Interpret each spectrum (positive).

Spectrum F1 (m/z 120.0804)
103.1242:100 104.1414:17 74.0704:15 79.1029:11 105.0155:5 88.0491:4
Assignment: Best ion formula, uncertain: C8H10N+. This scan alone may not settle the call. Much of the strong signal is not assigned to this ion. tR 8.2 min.

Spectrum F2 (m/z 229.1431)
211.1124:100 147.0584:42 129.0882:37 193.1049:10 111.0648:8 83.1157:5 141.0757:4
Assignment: Ion formula C12H21O4+; adduct and structure open. This scan alone may not settle the call. Much of the strong signal is not assigned to this ion. tR 8.2 min.

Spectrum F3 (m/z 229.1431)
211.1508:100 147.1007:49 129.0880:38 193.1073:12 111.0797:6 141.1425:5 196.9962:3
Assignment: Best ion formula, uncertain: C12H21O4+. This scan alone may not settle the call. Much of the strong signal is not assigned to this ion. tR 8.2 min.

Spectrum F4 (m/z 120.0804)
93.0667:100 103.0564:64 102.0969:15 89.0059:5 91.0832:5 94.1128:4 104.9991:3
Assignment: Best ion formula, uncertain: C8H10N+. Much of the strong signal is not assigned to this ion. tR 8.2 min.

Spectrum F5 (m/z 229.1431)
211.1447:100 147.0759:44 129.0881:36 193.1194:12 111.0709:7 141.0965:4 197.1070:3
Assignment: Best ion formula, uncertain: C12H21O4+. This scan alone may not settle the call. Much of the strong signal is not assigned to this ion. tR 8.2 min.

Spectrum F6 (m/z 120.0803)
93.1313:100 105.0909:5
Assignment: Best ion formula, uncertain: C8H10N+. This scan alone may not settle the call. Much of the strong signal is not assigned to this ion. tR 8.2 min.

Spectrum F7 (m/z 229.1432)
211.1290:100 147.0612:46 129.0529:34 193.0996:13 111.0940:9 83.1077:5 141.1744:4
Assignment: Best ion formula, uncertain: C12H21O4+. This scan alone may not settle the call. tR 8.2 min.

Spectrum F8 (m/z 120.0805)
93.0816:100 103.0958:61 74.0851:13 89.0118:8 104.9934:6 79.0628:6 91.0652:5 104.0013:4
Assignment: Best ion formula, uncertain: C8H10N+. This scan alone may not settle the call. Much of the strong signal is not assigned to this ion. tR 8.3 min.

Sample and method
Sample origin: Homo sapiens
Instrument: LTQ Orbitrap Velos (Thermo Scientific)
Sample metadata: material: maternal plasma
Title: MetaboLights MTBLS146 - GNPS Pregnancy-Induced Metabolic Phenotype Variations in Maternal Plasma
